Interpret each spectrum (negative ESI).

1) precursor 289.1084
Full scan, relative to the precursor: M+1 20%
199.1126:52[C14H15O-] 201.1284:556[C14H17O-] 217.1233:723[C14H17O2-] 227.1078:206[C15H15O2-] 245.1183:947[C15H17O3-] 263.1059:40 271.1735:999
-> C16H17O5-; most likely C16H18O5 as [M-H]-. No structure assigned. Confidence 0.84. Eluted at 71.3 min. Energy setting: 35.
Ranked candidates for C16H18O5 [M-H]-: 10% Yukonin, CC12CCCC3(C)C4=CC(=O)OC(O)C4=CC(OC1=O)C23 | 4% C=C1C(=O)OC2C1CCCC1(C)OC13C=CC(=O)OC23C | 86% something else

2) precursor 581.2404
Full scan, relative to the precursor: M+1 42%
493.2613:293[C31H33N4O2-] 537.2514:999[C32H33N4O4-]
-> Best ion formula, uncertain: C33H33N4O6-. Confidence 0.73. Eluted at 71.5 min. Energy setting: 35.

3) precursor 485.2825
132.1449:40 132.1551:40 239.7909:46 249.0377:50 249.0571:47 251.1730:37 251.2357:39 280.1236:352[C15H21O3P-•] 287.6978:38 288.6831:34 327.7641:80 334.8410:76 339.0821:48 356.4253:36 395.6709:34 401.8433:41 409.2487:98 413.1881:135[C24H30O4P-] 421.3116:790 421.7234:40 421.8171:35 422.3173:85 427.2095:94 428.2116:411[C25H33O4P-•] 429.2197:555[C25H34O4P-] 429.3209:42 430.1658:34 430.2228:117 439.7795:41 440.5280:43 455.2301:89 468.8668:37 469.2519:999[C28H38O4P-] 470.2585:544[C28H39O4P-•] 481.2375:37 481.6629:40
-> Best ion formula, uncertain: C29H42O4P-. Confidence 0.55. Eluted at 72.6 min. Energy setting: 35.
Ranked candidates for C29H43O4P [M-H]-: 17% CC(C)(C)c1cc2c(c(C(C)(C)C)c1)OP(=O)(O)Oc1c(cc(C(C)(C)C)cc1C(C)(C)C)C2 | 4% CC(C)(C)c1cc(C(c2cc(C(C)(C)C)c(O)c(C(C)(C)C)c2)=[P+]([O-])O)cc(C(C)(C)C)c1O (in silico) | 4% CC(C)(C)c1cc(C(C)(C)C)c2cc1Cc1cc(c(C(C)(C)C)cc1C(C)(C)C)OP(=O)(O)O2 | 3% CC(C)(C)c1c2ccc(c1C(C)(C)C)OP(=O)(O)Oc1ccc(c(C(C)(C)C)c1C(C)(C)C)C2 | 72% something else

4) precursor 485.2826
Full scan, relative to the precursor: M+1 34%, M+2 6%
205.1962:60[C15H25-] 235.0827:38 249.1862:430 253.0928:252 280.1234:346[C15H21O3P-•] 281.1276:36 315.7216:35 334.8512:49 386.1673:61 409.2616:64 413.1888:63[C24H30O4P-] 421.3115:544 422.3152:159 425.0046:46 427.2070:52 428.2118:324[C25H33O4P-•] 429.2195:525[C25H34O4P-] 430.2244:114 455.2349:67[C27H36O4P-] 469.2516:999[C28H38O4P-] 470.2577:709[C28H39O4P-•] 471.2630:132 485.2827:150[C29H42O4P- precursor]
-> Best ion formula, uncertain: C29H42O4P-. Confidence 0.55. Eluted at 73.2 min. Energy setting: 35.
Ranked candidates for C29H43O4P [M-H]-: 17% CC(C)(C)c1cc2c(c(C(C)(C)C)c1)OP(=O)(O)Oc1c(cc(C(C)(C)C)cc1C(C)(C)C)C2 | 4% CC(C)(C)c1cc(C(c2cc(C(C)(C)C)c(O)c(C(C)(C)C)c2)=[P+]([O-])O)cc(C(C)(C)C)c1O (in silico) | 4% CC(C)(C)c1cc(C(C)(C)C)c2cc1Cc1cc(c(C(C)(C)C)cc1C(C)(C)C)OP(=O)(O)O2 | 3% CC(C)(C)c1c2ccc(c1C(C)(C)C)OP(=O)(O)Oc1ccc(c(C(C)(C)C)c1C(C)(C)C)C2 | 72% something else

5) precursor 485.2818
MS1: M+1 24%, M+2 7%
249.1862:45 280.1236:355[C15H21O3P-•] 372.1490:33 386.1642:56 409.2861:33 413.1879:84[C24H30O4P-] 421.3117:439 422.3152:59 427.2033:63[C25H32O4P-] 428.2127:292[C25H33O4P-•] 429.2200:419[C25H34O4P-] 430.2232:32 455.2360:58[C27H36O4P-] 469.2517:999[C28H38O4P-] 470.2585:536[C28H39O4P-•] 471.2628:53 485.2823:44[C29H42O4P- precursor]
-> Best ion formula, uncertain: C29H42O4P-. Confidence 0.55. Eluted at 74.0 min. Energy setting: 35.
Ranked candidates for C29H43O4P [M-H]-: 17% CC(C)(C)c1cc2c(c(C(C)(C)C)c1)OP(=O)(O)Oc1c(cc(C(C)(C)C)cc1C(C)(C)C)C2 | 4% CC(C)(C)c1cc(C(c2cc(C(C)(C)C)c(O)c(C(C)(C)C)c2)=[P+]([O-])O)cc(C(C)(C)C)c1O (in silico) | 4% CC(C)(C)c1cc(C(C)(C)C)c2cc1Cc1cc(c(C(C)(C)C)cc1C(C)(C)C)OP(=O)(O)O2 | 3% CC(C)(C)c1c2ccc(c1C(C)(C)C)OP(=O)(O)Oc1ccc(c(C(C)(C)C)c1C(C)(C)C)C2 | 72% something else

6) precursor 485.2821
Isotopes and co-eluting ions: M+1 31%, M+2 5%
280.1235:286[C15H21O3P-•] 386.1654:55 413.1894:69[C24H30O4P-] 421.3117:435 422.3140:40 427.2032:69[C25H32O4P-] 428.2128:282[C25H33O4P-•] 429.2199:405[C25H34O4P-] 430.2239:52 455.2361:69[C27H36O4P-] 469.2519:999[C28H38O4P-] 470.2585:530[C28H39O4P-•] 471.2640:45 485.2852:51[C29H42O4P- precursor]
-> Best ion formula, uncertain: C29H42O4P-. Confidence 0.55. Eluted at 74.9 min. Energy setting: 35.
Ranked candidates for C29H43O4P [M-H]-: 17% CC(C)(C)c1cc2c(c(C(C)(C)C)c1)OP(=O)(O)Oc1c(cc(C(C)(C)C)cc1C(C)(C)C)C2 | 4% CC(C)(C)c1cc(C(c2cc(C(C)(C)C)c(O)c(C(C)(C)C)c2)=[P+]([O-])O)cc(C(C)(C)C)c1O (in silico) | 4% CC(C)(C)c1cc(C(C)(C)C)c2cc1Cc1cc(c(C(C)(C)C)cc1C(C)(C)C)OP(=O)(O)O2 | 3% CC(C)(C)c1c2ccc(c1C(C)(C)C)OP(=O)(O)Oc1ccc(c(C(C)(C)C)c1C(C)(C)C)C2 | 72% something else

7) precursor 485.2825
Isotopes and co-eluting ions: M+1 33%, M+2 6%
280.1236:324[C15H21O3P-•] 315.7130:30 372.1495:32 386.1664:60 413.1888:72[C24H30O4P-] 421.3118:415 422.3153:41 427.2038:61[C25H32O4P-] 428.2122:297[C25H33O4P-•] 429.2198:431[C25H34O4P-] 430.2230:44 455.2357:62[C27H36O4P-] 469.2517:999[C28H38O4P-] 470.2584:523[C28H39O4P-•] 471.2633:44
-> Best ion formula, uncertain: C29H42O4P-. Confidence 0.55. Eluted at 75.8 min. Energy setting: 35.
Ranked candidates for C29H43O4P [M-H]-: 17% CC(C)(C)c1cc2c(c(C(C)(C)C)c1)OP(=O)(O)Oc1c(cc(C(C)(C)C)cc1C(C)(C)C)C2 | 4% CC(C)(C)c1cc(C(c2cc(C(C)(C)C)c(O)c(C(C)(C)C)c2)=[P+]([O-])O)cc(C(C)(C)C)c1O (in silico) | 4% CC(C)(C)c1cc(C(C)(C)C)c2cc1Cc1cc(c(C(C)(C)C)cc1C(C)(C)C)OP(=O)(O)O2 | 3% CC(C)(C)c1c2ccc(c1C(C)(C)C)OP(=O)(O)Oc1ccc(c(C(C)(C)C)c1C(C)(C)C)C2 | 72% something else

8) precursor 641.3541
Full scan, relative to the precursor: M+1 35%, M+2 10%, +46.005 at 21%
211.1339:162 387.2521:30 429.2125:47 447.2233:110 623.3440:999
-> Neutral losses: H2O to 623.3440. Tentative formulas, best first: C40H47F2N2O3- 0.90; C34H49N4O8- 0.10. If right, neutral C40H48F2N2O3, [M-H]-. If C40H47F2N2O3-: fragments: 623.3440 C40H45F2N2O2-, 447.2233 C31H28FN2-, 211.1339 C12H19O3-. Eluted at 75.9 min. Energy setting: 35.

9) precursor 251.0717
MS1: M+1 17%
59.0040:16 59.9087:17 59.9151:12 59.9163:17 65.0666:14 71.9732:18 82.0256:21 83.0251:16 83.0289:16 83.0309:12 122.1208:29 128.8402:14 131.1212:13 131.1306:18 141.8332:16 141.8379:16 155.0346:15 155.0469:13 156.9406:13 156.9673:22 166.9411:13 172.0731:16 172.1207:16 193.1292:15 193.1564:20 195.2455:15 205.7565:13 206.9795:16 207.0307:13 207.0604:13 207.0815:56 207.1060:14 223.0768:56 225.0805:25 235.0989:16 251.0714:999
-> Best ion formula, uncertain: C16H11O3-. Eluted at 77.3 min. Energy setting: 35.

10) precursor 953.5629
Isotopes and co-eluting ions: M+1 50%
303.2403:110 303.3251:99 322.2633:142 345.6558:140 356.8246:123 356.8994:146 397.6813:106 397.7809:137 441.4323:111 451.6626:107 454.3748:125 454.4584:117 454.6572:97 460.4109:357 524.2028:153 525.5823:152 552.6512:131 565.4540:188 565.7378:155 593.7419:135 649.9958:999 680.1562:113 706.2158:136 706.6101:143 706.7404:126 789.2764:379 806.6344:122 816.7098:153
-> Best ion formula, uncertain: C46H87N2O14P2-. This ion alone may not settle the call. Much of the strong signal is not assigned to this ion. Eluted at 78.8 min. Energy setting: 35.

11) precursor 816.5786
217.7533:79 229.8128:63 243.8106:80 245.8002:65 256.2673:70 259.2845:66 299.3365:71 315.7327:214 315.7766:72 335.2256:61 335.3558:77 409.2300:62 502.2941:240[C25H45NO7P-] 506.0291:62 518.2234:120 525.7978:87 528.9514:73 529.0459:62 529.1329:83 529.3770:62 544.0057:72 581.4473:80 613.8275:71 637.0199:70 650.0415:263 652.3854:97 653.0203:75 653.6274:63 656.2269:68 690.4157:72 694.0526:61 755.9602:92 756.5552:999[C42H79NO8P-] 758.2026:68 788.4910:70 788.9753:62
-> Best ion formula, uncertain: C44H83NO10P-. A better scan would help confirm this. Confidence 0.62. Eluted at 81.9 min. Energy setting: 35.

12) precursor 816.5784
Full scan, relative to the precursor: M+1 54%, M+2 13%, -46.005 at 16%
218.0385:65 218.0857:46 237.0029:39 242.0007:51 243.2321:72[C15H31O2-] 249.0963:41 258.9307:39 262.7174:44 354.4185:84 393.9639:40 399.1746:48 425.0323:66 489.7751:44 502.2583:87[C24H41NO8P-] 506.8130:44 515.6536:40 515.9518:51 570.2192:42 570.3444:63 570.5834:48[C36H76NO3-] 581.6891:39 583.3682:48 631.7069:46 631.9041:41 649.9740:240 677.3290:42 689.0107:42 689.3107:57 690.5999:183 701.9950:47 756.5570:999[C42H79NO8P-] 757.5353:44 764.5275:118 789.2549:121 795.0201:43 795.8886:47
-> Best ion formula, uncertain: C44H83NO10P-. A better scan would help confirm this. Confidence 0.89. Eluted at 84.5 min. Energy setting: 35.

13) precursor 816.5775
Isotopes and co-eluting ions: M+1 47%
229.2139:43 246.0075:37 246.8976:33 246.9483:32 248.7448:37 273.0116:32 295.7133:30 318.0515:36 342.1971:33 355.7511:34 356.8626:31 411.7339:37 424.6763:33 478.7253:33 502.2931:71[C25H45NO7P-] 552.3975:36 552.8210:30 581.5358:36 592.1655:30 592.6479:43 621.3740:32 622.1594:35 681.6957:63 754.0876:31 756.5565:999[C42H79NO8P-] 758.0328:42 759.8959:58 813.6150:32
-> Best ion formula, uncertain: C44H83NO10P-. Eluted at 85.5 min. Energy setting: 35.

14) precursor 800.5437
315.7216:46 425.0127:55 502.2825:35 557.2186:31 665.0792:38 740.5252:999[C41H75NO8P-]
-> Likely the lipid PE 36:3 (C41H76NO8P, [M+CH3COO]-). Confidence 0.74. Eluted at 85.6 min. Energy setting: 35.

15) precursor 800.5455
257.8312:30 442.0219:52 458.8575:33 458.9039:31 480.4193:56 526.1754:70 552.5251:47 722.1494:31 740.5251:999[C41H75NO8P-] 750.2297:46 789.2957:75
-> Likely the lipid PE 36:3 (C41H76NO8P, [M+CH3COO]-). Confidence 0.74. Eluted at 86.8 min. Energy setting: 35.

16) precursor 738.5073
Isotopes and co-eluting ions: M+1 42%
238.9258:31 279.2330:999[C18H31O2-] 384.1985:35 393.3338:35 458.2662:72[C23H41NO6P-] 480.4269:52
-> C41H73NO8P-; most likely C41H74NO8P as [M-H]-. No structure assigned. Confidence 0.83. Eluted at 87.7 min. Energy setting: 35.

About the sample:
Listed for the study as a whole: Petroselinum crispum, blank sample
Acquired on: LTQ-FT (Thermo Fisher Scientific)
Run details: cultivar: Paramount; treatment: greenhouse grown, 34S labeled; tissue: shoot
Study: LC-MS analysis of parsley
Accession: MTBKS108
